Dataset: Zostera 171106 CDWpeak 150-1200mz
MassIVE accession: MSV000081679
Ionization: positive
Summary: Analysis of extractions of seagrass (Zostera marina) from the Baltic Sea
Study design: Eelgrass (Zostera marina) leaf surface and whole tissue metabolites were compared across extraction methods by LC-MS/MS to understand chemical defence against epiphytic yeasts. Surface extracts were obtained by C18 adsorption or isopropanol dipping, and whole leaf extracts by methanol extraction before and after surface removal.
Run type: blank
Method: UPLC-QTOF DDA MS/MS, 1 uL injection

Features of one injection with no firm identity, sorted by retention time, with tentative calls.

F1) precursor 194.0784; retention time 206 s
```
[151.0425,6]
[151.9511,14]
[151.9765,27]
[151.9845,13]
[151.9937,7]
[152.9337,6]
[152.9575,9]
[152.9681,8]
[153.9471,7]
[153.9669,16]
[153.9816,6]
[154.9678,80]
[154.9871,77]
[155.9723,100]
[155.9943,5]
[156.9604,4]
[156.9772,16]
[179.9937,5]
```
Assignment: Reads as inorganic or metal-containing ion. This scan alone may not settle the call. (p = 0.56)

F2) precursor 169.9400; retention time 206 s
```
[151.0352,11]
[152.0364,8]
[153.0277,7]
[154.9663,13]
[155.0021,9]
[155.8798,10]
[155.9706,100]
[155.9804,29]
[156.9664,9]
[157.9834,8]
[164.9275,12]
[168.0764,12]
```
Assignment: Reads as inorganic or metal-containing ion. This scan alone may not settle the call. (p = 0.78)

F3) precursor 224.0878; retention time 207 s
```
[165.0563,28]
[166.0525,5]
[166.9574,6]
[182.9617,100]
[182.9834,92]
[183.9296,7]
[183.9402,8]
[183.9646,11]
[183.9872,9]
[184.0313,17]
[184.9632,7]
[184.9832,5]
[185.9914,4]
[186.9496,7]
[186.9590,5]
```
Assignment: Reads as inorganic or metal-containing ion. (p = 0.80)

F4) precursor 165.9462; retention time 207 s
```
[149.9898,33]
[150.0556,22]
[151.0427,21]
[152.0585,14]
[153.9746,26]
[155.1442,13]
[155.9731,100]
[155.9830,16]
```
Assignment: Reads as inorganic or metal-containing ion. (p = 0.80)

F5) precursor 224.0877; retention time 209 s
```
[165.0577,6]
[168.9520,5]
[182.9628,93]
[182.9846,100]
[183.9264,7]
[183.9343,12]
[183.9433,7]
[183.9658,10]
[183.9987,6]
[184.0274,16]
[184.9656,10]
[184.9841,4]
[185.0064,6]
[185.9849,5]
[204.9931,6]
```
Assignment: Reads as inorganic or metal-containing ion. (p = 0.80)

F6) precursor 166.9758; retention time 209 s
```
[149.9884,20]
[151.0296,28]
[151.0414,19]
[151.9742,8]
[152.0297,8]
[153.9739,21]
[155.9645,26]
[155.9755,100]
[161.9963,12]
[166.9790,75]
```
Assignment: Reads as inorganic or metal-containing ion. This scan alone may not settle the call. (p = 0.77)

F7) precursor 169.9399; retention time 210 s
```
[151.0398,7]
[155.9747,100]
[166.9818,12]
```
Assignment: Reads as inorganic or metal-containing ion. (p = 0.65)

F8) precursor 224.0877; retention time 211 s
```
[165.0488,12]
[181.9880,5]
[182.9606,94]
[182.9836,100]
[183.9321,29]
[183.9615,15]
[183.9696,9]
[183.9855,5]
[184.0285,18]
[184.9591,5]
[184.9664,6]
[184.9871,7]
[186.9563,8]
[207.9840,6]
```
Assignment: Reads as inorganic or metal-containing ion. (p = 0.80)

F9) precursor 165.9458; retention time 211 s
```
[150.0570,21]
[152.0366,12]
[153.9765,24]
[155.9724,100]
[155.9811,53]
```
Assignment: Reads as inorganic or metal-containing ion. (p = 0.80)

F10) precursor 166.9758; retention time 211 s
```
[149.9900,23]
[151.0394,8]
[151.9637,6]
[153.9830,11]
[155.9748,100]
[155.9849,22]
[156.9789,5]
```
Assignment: Reads as inorganic or metal-containing ion. (p = 0.80)

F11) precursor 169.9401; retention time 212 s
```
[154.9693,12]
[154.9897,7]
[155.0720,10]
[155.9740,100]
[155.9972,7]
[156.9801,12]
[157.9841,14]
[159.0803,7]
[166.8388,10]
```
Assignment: Reads as inorganic or metal-containing ion. (p = 0.65)

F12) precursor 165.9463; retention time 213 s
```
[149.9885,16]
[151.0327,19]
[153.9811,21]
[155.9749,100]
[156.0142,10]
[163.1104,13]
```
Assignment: Reads as inorganic or metal-containing ion. (p = 0.80)

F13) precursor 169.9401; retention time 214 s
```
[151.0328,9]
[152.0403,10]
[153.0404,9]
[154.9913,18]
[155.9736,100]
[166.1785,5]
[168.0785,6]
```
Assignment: Reads as inorganic or metal-containing ion. (p = 0.80)

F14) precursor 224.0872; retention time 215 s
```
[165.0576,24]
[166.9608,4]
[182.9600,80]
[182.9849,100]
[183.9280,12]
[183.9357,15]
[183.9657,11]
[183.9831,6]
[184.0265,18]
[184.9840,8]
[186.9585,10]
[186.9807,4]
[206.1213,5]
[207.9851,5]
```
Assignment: Reads as inorganic or metal-containing ion. (p = 0.80)

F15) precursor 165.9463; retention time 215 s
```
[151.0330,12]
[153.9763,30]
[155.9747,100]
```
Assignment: Reads as inorganic or metal-containing ion. This scan alone may not settle the call. (p = 0.78)

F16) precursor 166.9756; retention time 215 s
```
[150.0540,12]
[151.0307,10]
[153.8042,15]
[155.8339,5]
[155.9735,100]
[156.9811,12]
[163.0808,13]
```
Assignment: Reads as inorganic or metal-containing ion. (p = 0.65)

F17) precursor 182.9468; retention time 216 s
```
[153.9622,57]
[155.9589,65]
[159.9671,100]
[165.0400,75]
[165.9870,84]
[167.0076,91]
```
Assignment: Reads as inorganic or metal-containing ion. (p = 0.65)

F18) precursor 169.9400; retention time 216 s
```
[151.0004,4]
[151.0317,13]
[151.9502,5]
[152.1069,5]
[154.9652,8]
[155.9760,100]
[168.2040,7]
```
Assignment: Reads as inorganic or metal-containing ion. (p = 0.80)

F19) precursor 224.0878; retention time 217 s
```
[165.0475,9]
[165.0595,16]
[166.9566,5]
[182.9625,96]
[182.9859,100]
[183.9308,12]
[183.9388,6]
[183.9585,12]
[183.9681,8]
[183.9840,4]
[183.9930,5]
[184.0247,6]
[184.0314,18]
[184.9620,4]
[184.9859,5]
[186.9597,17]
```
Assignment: Reads as inorganic or metal-containing ion. (p = 0.80)
